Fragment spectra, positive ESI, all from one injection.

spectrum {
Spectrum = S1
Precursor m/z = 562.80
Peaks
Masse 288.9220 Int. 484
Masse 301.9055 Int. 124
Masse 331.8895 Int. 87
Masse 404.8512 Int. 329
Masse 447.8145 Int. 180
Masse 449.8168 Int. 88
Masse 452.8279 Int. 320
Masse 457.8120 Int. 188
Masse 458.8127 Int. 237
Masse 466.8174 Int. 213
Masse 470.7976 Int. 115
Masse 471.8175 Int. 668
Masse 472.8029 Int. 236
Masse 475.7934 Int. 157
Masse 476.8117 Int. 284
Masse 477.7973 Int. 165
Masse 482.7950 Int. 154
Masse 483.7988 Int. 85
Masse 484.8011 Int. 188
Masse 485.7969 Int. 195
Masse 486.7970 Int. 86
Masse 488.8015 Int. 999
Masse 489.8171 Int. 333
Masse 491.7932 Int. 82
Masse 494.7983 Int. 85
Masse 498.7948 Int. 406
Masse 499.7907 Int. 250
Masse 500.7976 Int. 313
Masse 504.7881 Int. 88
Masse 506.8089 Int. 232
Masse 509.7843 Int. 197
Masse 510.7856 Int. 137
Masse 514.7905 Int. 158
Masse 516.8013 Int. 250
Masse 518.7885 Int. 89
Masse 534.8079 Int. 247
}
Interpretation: Likely inorganic or metal-containing ion. Elutes at 473 s.

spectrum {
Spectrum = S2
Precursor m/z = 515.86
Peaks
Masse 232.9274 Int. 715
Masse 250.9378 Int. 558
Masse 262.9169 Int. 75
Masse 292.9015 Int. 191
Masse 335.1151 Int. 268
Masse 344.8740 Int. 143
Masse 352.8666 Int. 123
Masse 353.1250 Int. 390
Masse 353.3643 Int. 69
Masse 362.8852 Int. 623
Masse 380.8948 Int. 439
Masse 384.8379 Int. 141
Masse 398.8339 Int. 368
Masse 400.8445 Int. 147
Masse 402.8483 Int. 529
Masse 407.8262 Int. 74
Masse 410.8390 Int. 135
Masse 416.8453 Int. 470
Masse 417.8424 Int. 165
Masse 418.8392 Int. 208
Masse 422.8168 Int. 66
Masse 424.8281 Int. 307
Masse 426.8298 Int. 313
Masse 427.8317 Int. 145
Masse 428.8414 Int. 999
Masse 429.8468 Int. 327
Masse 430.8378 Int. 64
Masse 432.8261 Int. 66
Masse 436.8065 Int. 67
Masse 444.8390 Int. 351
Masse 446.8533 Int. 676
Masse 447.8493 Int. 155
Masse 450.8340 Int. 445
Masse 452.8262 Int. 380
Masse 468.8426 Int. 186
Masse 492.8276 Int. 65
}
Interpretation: Likely inorganic or metal-containing ion. Elutes at 476 s.

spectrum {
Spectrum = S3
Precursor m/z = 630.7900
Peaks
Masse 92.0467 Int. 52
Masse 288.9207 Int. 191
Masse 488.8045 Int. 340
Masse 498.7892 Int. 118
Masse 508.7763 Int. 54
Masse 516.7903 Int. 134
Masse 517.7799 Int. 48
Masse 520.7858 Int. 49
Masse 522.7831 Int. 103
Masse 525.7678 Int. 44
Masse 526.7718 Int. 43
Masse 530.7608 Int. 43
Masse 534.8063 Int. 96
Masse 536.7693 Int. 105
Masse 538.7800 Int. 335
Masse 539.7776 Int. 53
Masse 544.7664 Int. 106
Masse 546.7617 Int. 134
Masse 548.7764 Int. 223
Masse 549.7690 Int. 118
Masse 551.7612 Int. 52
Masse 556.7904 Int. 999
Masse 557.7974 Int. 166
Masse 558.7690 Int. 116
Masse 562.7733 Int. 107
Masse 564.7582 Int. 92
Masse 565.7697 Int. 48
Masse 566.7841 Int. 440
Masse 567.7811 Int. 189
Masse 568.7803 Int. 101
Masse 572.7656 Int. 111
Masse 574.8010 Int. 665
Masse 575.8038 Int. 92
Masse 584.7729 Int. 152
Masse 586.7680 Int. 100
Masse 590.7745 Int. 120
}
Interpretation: Likely inorganic or metal-containing ion. Elutes at 480 s.

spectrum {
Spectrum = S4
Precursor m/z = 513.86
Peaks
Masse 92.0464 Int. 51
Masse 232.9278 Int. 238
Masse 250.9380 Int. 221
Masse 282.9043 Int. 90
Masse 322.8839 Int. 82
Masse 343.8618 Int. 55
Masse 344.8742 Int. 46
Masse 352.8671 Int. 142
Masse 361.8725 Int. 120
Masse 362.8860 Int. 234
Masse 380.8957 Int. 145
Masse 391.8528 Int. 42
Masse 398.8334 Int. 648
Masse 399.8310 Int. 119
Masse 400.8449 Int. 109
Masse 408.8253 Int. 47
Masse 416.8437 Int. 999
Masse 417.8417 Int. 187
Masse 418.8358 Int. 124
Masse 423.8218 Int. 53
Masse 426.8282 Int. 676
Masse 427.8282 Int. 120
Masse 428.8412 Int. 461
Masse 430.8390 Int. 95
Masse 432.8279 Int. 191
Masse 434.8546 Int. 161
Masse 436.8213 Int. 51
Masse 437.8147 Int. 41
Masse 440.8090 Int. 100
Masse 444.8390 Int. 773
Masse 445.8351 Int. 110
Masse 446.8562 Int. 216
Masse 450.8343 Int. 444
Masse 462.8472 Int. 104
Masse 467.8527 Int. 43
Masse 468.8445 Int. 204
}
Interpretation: Likely inorganic or metal-containing ion. Elutes at 484 s.

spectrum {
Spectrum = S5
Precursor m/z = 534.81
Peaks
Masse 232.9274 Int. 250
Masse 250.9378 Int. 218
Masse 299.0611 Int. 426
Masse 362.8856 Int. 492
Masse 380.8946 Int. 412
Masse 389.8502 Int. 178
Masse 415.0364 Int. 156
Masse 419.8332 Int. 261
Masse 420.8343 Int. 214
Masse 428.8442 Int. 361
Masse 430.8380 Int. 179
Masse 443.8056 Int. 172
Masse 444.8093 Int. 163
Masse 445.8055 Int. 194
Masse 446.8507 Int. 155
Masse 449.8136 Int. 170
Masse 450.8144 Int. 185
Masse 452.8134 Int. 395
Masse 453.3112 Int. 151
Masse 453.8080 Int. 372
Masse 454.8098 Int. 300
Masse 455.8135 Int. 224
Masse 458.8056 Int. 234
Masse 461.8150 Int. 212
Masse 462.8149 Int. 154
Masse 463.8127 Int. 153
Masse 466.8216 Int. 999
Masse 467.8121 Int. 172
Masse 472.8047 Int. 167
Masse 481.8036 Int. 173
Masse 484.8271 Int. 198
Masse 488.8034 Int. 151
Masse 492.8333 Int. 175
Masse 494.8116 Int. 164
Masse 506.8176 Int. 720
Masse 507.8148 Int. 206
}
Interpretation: Likely inorganic or metal-containing ion. Elutes at 491 s.

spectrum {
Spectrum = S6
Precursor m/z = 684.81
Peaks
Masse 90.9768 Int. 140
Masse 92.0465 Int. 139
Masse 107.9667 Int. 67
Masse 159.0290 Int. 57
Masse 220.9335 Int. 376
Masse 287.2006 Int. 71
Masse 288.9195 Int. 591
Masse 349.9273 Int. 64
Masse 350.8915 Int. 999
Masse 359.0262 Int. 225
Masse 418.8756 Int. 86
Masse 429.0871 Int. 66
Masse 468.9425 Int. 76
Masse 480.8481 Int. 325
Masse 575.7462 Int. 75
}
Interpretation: Likely inorganic or metal-containing ion. Elutes at 493 s.

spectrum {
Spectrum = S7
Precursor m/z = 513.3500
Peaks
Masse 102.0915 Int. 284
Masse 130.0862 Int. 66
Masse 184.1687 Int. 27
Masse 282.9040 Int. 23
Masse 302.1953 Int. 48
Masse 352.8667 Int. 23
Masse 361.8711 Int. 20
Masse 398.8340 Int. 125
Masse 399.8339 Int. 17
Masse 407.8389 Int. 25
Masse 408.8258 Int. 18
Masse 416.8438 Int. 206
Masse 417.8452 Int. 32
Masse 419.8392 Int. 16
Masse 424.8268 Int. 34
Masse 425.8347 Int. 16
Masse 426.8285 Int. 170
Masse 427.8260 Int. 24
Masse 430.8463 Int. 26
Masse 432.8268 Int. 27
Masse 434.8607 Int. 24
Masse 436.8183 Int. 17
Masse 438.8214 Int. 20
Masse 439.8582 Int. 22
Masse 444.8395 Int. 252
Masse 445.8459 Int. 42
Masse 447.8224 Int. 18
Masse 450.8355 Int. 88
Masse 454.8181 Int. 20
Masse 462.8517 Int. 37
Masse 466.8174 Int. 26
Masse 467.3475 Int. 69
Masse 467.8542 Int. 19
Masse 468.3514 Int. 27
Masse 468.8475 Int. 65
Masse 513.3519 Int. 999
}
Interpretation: Low-mass fragments fit 102.0915 C5H12NO+. Elutes at 495 s.

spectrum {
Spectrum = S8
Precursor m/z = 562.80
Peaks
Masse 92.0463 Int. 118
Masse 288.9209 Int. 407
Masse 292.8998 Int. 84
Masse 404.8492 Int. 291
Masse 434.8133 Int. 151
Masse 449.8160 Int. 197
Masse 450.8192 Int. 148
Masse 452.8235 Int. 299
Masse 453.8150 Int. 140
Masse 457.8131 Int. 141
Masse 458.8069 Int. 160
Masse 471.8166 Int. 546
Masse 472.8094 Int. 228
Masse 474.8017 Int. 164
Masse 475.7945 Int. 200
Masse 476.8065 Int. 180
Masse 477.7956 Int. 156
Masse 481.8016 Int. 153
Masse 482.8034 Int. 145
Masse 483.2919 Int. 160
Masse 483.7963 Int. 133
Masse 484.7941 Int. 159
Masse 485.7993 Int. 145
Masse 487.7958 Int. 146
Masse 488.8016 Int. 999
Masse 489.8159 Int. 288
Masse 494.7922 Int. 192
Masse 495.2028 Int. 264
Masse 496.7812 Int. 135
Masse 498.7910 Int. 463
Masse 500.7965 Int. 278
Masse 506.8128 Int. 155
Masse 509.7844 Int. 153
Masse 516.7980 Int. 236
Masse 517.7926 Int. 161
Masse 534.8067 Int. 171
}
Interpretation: Likely inorganic or metal-containing ion. Elutes at 496 s.

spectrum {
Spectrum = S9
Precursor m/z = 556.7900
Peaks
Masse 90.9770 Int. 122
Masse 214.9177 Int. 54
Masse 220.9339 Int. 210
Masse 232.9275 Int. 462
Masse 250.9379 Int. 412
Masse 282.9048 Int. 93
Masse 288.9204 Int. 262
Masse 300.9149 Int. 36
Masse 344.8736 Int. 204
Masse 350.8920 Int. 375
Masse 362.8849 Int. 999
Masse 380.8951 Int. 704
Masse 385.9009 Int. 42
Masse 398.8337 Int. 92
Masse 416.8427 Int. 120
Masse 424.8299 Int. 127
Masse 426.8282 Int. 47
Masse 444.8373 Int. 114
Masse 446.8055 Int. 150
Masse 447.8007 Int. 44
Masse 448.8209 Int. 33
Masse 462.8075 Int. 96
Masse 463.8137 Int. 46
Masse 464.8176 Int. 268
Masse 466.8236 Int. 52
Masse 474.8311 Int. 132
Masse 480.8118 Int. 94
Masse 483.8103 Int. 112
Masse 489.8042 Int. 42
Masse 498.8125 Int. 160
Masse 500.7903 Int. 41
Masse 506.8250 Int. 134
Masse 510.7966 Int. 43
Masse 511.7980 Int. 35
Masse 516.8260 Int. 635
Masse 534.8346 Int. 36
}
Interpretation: Likely inorganic or metal-containing ion. Elutes at 497 s.

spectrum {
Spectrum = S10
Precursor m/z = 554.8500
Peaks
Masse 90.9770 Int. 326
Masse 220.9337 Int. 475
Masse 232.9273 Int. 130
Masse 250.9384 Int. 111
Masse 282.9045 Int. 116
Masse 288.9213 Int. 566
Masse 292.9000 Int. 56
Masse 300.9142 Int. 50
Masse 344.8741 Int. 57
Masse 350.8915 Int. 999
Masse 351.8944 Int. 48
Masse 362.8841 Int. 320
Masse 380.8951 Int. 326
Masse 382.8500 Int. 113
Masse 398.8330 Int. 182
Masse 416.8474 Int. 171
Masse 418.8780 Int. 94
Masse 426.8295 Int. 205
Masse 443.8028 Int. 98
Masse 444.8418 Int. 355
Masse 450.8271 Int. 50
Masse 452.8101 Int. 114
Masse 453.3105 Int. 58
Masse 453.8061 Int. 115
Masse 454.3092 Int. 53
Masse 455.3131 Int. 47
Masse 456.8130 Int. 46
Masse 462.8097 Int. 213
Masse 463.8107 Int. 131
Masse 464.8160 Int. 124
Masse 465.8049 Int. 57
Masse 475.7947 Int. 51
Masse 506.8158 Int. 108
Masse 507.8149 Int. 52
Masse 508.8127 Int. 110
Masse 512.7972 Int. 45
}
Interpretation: Likely inorganic or metal-containing ion. Elutes at 498 s.

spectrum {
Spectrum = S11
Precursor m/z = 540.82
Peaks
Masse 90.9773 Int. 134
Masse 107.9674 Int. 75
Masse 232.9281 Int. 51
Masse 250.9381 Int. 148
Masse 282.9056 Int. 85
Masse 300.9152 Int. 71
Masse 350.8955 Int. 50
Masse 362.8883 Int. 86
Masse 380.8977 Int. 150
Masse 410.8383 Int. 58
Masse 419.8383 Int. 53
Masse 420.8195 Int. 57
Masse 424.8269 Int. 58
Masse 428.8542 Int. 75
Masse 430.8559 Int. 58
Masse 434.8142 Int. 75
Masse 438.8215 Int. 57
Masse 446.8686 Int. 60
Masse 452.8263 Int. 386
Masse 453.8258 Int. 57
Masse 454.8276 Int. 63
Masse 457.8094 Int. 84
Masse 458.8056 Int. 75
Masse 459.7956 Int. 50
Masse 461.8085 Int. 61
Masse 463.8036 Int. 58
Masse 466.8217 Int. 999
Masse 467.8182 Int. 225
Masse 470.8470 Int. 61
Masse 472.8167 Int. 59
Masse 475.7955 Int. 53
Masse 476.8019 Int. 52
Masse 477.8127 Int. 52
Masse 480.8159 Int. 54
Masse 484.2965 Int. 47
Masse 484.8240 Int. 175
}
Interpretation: Likely inorganic or metal-containing ion. Elutes at 500 s.

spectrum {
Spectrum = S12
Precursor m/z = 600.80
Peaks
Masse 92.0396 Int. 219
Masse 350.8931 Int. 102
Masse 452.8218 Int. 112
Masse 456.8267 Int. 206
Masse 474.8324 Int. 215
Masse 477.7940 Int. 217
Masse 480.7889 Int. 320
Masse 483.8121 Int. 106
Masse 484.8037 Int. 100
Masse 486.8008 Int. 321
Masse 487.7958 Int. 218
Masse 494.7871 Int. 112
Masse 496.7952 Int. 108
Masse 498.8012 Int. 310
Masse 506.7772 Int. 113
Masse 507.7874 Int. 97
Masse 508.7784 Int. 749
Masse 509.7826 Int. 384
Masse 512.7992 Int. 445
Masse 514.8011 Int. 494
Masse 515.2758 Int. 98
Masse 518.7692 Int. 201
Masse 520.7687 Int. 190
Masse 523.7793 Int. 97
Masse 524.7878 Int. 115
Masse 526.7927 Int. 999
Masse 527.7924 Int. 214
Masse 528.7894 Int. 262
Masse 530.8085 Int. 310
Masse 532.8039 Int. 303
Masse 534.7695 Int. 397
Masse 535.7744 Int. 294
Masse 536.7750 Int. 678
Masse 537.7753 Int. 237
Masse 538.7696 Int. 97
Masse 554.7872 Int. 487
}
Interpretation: Likely inorganic or metal-containing ion. Elutes at 500 s.

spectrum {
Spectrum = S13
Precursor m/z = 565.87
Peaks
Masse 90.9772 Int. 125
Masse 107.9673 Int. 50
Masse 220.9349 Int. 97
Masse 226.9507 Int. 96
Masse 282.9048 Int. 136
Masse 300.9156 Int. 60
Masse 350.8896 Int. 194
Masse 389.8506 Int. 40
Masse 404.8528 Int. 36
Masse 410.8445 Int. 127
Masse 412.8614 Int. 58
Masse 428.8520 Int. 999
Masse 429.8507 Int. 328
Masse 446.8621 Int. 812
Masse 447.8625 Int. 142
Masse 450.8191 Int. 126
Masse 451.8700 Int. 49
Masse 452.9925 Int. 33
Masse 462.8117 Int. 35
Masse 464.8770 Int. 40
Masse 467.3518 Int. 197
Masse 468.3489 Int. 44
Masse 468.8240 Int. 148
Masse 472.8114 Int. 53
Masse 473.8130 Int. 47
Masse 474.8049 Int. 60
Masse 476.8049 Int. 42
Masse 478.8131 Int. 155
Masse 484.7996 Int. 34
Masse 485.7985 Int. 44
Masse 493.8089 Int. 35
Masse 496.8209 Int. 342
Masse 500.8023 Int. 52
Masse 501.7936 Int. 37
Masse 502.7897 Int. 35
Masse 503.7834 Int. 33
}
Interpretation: Likely inorganic or metal-containing ion. Elutes at 504 s.

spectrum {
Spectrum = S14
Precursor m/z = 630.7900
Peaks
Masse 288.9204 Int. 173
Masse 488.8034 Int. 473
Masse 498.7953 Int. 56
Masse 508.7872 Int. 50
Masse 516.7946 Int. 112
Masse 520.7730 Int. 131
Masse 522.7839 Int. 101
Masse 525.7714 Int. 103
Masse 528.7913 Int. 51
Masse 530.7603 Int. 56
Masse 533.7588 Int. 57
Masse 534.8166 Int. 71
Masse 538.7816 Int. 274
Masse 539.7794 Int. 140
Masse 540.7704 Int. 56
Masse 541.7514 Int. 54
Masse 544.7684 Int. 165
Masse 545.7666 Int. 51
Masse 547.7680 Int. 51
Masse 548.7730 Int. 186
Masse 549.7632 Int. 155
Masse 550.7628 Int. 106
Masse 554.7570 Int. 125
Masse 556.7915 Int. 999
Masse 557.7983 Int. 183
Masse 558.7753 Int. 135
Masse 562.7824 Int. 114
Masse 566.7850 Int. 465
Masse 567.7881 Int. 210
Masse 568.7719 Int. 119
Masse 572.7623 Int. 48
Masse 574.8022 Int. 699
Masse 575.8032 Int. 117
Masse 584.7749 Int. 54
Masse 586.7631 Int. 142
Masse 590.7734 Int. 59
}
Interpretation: Likely inorganic or metal-containing ion. Elutes at 505 s.

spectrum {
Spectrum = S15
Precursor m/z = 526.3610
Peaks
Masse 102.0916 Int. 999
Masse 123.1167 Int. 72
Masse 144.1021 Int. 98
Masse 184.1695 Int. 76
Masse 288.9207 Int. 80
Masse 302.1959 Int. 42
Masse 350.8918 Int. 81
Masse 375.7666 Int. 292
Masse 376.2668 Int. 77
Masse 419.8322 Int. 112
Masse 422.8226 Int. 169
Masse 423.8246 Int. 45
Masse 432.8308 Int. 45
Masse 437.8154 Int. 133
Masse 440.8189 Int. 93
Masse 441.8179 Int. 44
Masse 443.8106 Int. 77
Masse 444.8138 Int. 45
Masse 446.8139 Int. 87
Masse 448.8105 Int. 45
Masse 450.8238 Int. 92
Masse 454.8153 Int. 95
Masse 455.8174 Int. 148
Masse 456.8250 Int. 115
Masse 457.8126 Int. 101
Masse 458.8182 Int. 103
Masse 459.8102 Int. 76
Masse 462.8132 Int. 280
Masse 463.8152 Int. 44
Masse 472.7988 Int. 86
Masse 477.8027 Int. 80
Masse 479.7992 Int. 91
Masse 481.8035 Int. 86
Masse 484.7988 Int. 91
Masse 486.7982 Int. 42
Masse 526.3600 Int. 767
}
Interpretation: Low-mass fragments fit 123.1167 C9H15+, 102.0916 C5H12NO+. Elutes at 506 s.

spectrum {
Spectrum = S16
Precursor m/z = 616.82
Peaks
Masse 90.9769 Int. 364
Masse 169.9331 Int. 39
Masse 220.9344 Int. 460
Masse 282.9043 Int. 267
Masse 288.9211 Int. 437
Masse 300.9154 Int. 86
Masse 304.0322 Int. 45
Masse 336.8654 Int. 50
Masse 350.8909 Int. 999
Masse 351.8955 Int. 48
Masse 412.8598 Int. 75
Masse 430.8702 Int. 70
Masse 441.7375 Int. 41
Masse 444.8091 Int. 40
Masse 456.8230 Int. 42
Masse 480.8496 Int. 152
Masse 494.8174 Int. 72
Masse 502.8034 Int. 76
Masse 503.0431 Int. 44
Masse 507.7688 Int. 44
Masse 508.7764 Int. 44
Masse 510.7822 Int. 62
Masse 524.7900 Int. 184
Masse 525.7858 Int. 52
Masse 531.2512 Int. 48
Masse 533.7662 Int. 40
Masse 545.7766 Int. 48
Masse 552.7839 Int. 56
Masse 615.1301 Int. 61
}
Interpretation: Likely inorganic or metal-containing ion. Elutes at 508 s.

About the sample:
Organism: Nostoc punctiforme
Acquired on: Q Exactive
Preparation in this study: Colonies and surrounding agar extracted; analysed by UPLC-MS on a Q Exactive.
Extract: colony and surrounding agar
Strain: ATCC 29133 (PCC 73102)
Genotype: pks2 knockout
Dataset: Nostoc punctiforme ATCC 29133
MassIVE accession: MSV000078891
